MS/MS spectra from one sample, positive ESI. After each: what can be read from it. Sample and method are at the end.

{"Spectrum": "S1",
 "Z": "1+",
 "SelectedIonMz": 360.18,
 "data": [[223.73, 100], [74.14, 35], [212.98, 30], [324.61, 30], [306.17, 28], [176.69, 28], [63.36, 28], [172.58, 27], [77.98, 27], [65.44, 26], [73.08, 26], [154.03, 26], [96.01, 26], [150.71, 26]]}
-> Best ion formula, uncertain: C20H26NO5+. This ion alone may not settle the call. Observed at 1.7 min. Energy setting: 30.

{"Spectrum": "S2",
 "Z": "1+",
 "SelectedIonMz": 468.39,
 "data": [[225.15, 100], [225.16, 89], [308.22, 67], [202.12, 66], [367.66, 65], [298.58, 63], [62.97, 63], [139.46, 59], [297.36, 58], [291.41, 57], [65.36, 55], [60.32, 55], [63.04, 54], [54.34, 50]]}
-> Best ion formula, uncertain: C24H54NO7+. A better scan would help confirm this. Observed at 1.8 min. Energy setting: 30.

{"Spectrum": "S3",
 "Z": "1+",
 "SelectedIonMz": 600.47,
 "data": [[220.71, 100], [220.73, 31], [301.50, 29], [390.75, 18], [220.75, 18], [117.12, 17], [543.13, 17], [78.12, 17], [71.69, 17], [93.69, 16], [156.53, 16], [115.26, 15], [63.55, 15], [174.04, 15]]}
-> The ion is C30H66NO10+. A better scan would help confirm this. Observed at 1.7 min. Energy setting: 30.

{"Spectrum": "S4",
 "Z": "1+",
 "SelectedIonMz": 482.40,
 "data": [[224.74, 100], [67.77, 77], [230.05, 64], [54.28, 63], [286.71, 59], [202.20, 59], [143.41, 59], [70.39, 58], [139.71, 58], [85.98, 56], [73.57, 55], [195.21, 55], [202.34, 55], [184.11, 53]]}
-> The ion is C25H56NO7+. A better scan would help confirm this. Observed at 1.8 min. Energy setting: 30.

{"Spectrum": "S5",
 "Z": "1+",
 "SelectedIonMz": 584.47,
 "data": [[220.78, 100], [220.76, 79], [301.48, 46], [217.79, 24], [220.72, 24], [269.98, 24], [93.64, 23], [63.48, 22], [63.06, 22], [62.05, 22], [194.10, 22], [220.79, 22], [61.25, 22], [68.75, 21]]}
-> Best ion formula, uncertain: C30H66NO9+. A better scan would help confirm this. Observed at 1.7 min. Energy setting: 30.

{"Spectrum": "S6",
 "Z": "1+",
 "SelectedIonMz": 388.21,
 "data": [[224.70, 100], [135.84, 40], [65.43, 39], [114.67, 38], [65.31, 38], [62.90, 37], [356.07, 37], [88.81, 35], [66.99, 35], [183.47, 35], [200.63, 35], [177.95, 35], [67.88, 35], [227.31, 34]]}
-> Best ion formula, uncertain: C22H30NO5+. A better scan would help confirm this. Observed at 1.8 min. Energy setting: 30.

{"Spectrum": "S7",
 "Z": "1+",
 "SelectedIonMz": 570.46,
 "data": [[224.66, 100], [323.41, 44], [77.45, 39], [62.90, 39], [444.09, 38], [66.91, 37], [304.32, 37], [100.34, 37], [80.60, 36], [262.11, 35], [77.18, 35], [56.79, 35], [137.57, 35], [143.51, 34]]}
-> The ion is C29H64NO9+. A better scan would help confirm this. Observed at 1.7 min. Energy setting: 30.

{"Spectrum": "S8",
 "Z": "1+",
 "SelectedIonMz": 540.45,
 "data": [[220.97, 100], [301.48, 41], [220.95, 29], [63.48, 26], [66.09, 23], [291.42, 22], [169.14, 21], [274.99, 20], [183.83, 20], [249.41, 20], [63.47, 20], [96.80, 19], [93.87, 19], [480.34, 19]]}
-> The ion is C28H62NO8+. A better scan would help confirm this. Observed at 1.7 min. Energy setting: 30.

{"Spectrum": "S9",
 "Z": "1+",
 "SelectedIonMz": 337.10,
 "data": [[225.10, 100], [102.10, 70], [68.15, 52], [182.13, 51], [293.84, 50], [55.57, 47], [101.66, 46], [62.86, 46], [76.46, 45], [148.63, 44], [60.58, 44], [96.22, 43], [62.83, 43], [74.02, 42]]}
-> Best ion formula, uncertain: C18H18NaO5+. This ion alone may not settle the call. Observed at 1.7 min. Energy setting: 30.

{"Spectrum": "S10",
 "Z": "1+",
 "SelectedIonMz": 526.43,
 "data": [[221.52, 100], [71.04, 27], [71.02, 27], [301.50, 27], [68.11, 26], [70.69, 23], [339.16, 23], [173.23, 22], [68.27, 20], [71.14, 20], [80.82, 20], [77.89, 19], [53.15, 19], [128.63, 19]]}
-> The ion is C27H60NO8+. A better scan would help confirm this. Observed at 1.7 min. Energy setting: 30.

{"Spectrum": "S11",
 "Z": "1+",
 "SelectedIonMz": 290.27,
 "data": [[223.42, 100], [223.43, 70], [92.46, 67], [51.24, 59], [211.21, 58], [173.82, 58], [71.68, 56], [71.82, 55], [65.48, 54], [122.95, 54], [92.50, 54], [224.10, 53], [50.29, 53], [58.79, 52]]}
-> The ion is C16H36NO3+. A better scan would help confirm this. Observed at 1.7 min. Energy setting: 30.

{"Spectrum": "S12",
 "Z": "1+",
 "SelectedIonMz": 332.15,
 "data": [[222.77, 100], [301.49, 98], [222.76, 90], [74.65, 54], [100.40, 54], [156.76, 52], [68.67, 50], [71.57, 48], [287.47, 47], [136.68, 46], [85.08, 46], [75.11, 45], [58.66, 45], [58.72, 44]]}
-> Best ion formula, uncertain: C18H22NO5+. A better scan would help confirm this. Observed at 1.7 min. Energy setting: 30.

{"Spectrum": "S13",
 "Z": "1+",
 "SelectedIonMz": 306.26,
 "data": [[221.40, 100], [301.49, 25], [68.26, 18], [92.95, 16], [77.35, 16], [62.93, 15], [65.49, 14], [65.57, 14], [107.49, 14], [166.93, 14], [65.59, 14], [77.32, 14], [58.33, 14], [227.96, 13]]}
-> Best ion formula, uncertain: C16H36NO4+. This ion alone may not settle the call. Observed at 1.8 min. Energy setting: 30.

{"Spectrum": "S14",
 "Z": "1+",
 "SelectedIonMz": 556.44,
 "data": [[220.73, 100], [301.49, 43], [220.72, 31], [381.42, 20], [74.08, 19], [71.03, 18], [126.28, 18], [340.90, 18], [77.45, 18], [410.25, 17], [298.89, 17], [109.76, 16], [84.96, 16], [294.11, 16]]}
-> The ion is C28H62NO9+. A better scan would help confirm this. Observed at 1.7 min. Energy setting: 30.

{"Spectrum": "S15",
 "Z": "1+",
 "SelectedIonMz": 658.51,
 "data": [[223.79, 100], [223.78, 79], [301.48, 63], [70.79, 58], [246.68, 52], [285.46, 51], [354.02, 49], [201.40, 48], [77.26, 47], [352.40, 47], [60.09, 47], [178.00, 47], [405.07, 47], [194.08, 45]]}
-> The ion is C33H72NO11+. A better scan would help confirm this. Observed at 1.7 min. Energy setting: 30.

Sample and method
MS platform: Thermo Q Exactive HF-X Orbitrap
Method: reversed phase C30, polarity switching
Run type: pooled QC
Sample metadata: sample source: Plasma VLDL Fraction; material: Blood (plasma); chromatography: Reversed phase; Thermo Accucore C30 (150 x 2.1 mm, 2.6 µm); sec fraction: QC Pool
Dataset: Lipidomics characterization from plasma VLDL fractions isolated from human PNPLA3 wild type and human PNPLA3(I148M) knock in mice.
